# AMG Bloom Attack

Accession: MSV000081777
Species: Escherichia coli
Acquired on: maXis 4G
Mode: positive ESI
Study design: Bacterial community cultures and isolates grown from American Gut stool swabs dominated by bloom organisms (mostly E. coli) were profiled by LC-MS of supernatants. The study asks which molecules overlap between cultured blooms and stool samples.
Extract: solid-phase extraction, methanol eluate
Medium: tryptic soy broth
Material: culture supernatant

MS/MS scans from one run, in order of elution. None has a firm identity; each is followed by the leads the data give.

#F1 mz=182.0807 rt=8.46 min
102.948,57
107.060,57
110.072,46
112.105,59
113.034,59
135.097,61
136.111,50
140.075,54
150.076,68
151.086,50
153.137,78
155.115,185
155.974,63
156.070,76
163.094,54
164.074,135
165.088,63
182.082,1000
Composition C9H12NO3+; not identified further. A better scan would help confirm this.

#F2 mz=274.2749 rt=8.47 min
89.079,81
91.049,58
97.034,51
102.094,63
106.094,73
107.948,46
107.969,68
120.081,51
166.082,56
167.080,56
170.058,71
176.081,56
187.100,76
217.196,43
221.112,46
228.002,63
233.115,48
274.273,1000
Best ion formula, uncertain: C16H36NO2+. A better scan would help confirm this.

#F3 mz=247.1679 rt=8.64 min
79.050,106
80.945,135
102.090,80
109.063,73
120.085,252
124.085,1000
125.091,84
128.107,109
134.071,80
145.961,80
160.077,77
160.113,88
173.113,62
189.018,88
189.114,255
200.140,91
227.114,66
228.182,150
Best ion formula, uncertain: C12H19N6+. A better scan would help confirm this. (p = 0.86)

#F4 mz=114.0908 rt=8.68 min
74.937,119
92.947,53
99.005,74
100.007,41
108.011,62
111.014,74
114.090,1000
Best ion formula, uncertain: C6H12NO+. A better scan would help confirm this.

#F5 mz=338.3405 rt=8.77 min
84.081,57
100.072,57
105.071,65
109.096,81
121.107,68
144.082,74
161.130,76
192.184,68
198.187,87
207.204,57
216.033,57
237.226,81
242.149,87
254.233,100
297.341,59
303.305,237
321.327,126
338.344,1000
Best ion formula, uncertain: C22H44NO+. A better scan would help confirm this.

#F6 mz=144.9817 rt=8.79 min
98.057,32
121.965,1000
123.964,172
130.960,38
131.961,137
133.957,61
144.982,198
Reads as inorganic or metal-containing ion. (p = 0.80)

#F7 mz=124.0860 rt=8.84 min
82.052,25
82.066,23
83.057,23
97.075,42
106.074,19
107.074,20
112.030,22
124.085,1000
Best ion formula, uncertain: C6H10N3+. (p = 0.88)

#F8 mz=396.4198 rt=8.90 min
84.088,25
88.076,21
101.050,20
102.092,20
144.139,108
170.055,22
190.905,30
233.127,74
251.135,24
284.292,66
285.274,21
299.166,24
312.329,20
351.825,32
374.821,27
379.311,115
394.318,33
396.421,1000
Best ion formula, uncertain: C26H54NO+. A better scan would help confirm this.

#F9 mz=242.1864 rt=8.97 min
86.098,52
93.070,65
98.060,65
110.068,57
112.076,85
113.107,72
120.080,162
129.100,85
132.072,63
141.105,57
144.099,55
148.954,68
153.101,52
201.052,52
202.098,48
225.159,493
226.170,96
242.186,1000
Best ion formula, uncertain: C12H24N3O2+. (p = 0.61).
Candidates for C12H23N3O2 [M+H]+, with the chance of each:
  3-(4-aminobutyl)-6-(2-methylpropyl)piperazine-2,5-dione, CC(C)CC1NC(=O)C(CCCCN)NC1=O, p=0.20
  none of these, p=0.80

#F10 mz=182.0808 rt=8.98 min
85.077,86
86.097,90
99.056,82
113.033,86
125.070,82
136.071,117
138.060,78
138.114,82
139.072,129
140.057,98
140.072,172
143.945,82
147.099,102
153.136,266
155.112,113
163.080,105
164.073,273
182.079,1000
Composition C9H12NO3+; not identified further. A better scan would help confirm this.

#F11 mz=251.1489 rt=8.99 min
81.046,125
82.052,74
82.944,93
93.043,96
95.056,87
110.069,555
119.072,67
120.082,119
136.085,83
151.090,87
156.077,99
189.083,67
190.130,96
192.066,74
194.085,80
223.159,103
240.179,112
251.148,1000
Best ion formula, uncertain: C12H19N4O2+. A better scan would help confirm this.

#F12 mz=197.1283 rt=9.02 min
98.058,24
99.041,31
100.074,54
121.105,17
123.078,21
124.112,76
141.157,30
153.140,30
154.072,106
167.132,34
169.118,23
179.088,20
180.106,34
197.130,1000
Best ion formula, uncertain: C10H17N2O2+. (p = 0.83)

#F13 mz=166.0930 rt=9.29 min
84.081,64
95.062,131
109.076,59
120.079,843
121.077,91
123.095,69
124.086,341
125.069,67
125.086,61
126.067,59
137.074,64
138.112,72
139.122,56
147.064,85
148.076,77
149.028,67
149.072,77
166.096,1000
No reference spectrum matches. No confident formula.

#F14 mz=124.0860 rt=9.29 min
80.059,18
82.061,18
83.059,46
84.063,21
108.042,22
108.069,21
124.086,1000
Composition C6H10N3+; not identified further. A better scan would help confirm this.

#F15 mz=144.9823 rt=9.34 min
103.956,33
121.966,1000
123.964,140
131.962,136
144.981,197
Reads as inorganic or metal-containing ion. (p = 0.80)

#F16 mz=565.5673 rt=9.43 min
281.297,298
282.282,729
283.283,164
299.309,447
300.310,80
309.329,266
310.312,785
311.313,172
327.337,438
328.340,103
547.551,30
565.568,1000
[M+H]+ of C36H72N2O2; probably N-[2-(hexadecanoylamino)ethyl]octadecanamide, CCCCCCCCCCCCCCCCCC(=O)NCCNC(=O)CCCCCCCCCCCCCCC or a near isomer.

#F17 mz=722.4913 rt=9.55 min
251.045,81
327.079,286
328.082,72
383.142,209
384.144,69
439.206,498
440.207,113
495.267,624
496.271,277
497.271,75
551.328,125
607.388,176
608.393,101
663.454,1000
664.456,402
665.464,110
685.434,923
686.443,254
Best ion formula, uncertain: C44H69NO5P+. (p = 0.58)

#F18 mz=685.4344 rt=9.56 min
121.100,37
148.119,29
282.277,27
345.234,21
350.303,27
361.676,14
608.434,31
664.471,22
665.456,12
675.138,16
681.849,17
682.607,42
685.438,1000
Best ion formula, uncertain: C42H63NaO4P+. Another ion of the same compound would help confirm this.

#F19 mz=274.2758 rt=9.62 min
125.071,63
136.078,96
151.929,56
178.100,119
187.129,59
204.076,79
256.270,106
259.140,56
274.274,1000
Composition C16H36NO2+; not identified further. A better scan would help confirm this.

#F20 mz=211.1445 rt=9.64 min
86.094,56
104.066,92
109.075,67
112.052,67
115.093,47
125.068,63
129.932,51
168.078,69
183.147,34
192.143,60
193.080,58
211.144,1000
Composition C11H19N2O2+; not identified further. A better scan would help confirm this.

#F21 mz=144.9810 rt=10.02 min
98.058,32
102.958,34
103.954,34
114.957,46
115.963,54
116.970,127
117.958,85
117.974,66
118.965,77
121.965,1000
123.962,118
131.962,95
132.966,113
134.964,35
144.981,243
Reads as inorganic or metal-containing ion. A better scan would help confirm this. (p = 0.78)

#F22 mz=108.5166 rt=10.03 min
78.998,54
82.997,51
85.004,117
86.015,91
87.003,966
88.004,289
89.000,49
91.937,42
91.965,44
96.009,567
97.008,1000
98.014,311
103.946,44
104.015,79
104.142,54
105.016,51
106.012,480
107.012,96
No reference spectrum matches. No confident formula.

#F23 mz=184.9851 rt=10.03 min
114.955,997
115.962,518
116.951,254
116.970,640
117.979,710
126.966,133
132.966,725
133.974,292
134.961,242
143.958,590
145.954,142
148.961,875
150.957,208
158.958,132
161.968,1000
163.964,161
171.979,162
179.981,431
Reads as inorganic or metal-containing ion. (p = 0.80)

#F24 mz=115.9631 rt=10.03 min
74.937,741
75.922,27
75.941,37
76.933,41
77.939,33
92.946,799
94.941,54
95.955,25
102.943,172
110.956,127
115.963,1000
Reads as inorganic or metal-containing ion. (p = 0.80)

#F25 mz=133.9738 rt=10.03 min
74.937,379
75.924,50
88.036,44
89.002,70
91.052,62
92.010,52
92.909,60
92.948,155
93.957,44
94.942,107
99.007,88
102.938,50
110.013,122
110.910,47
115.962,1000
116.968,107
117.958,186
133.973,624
Reads as inorganic or metal-containing ion. (p = 0.80)
